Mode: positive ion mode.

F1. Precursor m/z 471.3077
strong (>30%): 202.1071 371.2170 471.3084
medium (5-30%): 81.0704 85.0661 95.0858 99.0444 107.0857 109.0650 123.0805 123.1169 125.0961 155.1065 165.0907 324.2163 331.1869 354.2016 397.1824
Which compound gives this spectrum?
By mass alone: 123.1169 C9H15+, 107.0857 C8H11+, 99.0444 C5H7O2+. It comes off at 3.7 min.

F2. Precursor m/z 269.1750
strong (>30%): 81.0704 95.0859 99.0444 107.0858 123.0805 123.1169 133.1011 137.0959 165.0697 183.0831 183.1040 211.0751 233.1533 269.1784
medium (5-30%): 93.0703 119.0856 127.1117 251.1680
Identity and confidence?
Fragment formulas: 233.1533 C15H21O2+, 123.1169 C9H15+, 81.0704 C6H9+. Composition C15H25O4+; not identified further. (p = 0.97). It comes off at 3.2 min.

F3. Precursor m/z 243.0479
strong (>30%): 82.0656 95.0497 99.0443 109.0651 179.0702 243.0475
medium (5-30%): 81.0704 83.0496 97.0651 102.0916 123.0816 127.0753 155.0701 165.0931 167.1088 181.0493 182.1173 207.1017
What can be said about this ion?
By mass alone: 99.0443 C5H7O2+, 83.0496 C5H7O+. It comes off at 0.7 min.

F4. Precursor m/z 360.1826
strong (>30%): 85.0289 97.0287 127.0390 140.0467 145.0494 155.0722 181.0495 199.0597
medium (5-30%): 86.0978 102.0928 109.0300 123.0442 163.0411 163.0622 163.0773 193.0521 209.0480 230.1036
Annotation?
Formula candidates: C17H30NO5S+, score 0.14. By mass alone: 123.0442 C7H7O2+, 97.0287 C5H5O2+, 85.0289 C4H5O2+. It comes off at 0.8 min.

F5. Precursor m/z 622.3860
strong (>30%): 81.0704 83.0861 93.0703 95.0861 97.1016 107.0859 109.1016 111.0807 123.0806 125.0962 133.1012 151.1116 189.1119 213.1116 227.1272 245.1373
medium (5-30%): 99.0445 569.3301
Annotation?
By mass alone: 109.1016 C8H13+, 107.0859 C8H11+, 97.1016 C7H13+. It comes off at 4.5 min.

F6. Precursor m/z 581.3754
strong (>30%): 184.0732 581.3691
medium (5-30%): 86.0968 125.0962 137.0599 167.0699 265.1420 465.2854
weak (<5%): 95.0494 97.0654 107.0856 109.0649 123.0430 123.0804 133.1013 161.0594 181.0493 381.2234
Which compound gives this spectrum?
Formula candidates: C29H54N2NaO8+, score 0.52. The first would be C29H54N2O8 as [M+Na]+. Assuming C29H54N2NaO8+: fragment formulas: 465.2854 C26H41O7+, 167.0699 C9H11O3+, 137.0599 C8H9O2+. It comes off at 3.5 min.

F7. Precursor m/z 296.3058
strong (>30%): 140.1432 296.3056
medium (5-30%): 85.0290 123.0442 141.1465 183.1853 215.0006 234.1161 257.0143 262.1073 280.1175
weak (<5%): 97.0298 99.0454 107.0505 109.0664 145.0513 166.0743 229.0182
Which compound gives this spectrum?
By mass alone: 140.1432 C9H18N+, 85.0290 C4H5O2+. It comes off at 0.7 min.

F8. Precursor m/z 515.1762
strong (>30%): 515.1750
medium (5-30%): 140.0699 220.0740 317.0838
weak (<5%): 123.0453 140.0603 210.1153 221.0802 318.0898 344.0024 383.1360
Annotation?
Best ion formula, uncertain: C21H32NaO13+. A better scan would help confirm this. (p = 0.69). It comes off at 1.4 min.

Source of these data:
Source given for the study: drinking fountain
Instrument: Q Exactive
Preparation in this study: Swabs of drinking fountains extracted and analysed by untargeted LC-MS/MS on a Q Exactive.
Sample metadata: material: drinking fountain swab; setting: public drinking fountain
Data set: Wide MS Course Human Habitat Group 5
Accession: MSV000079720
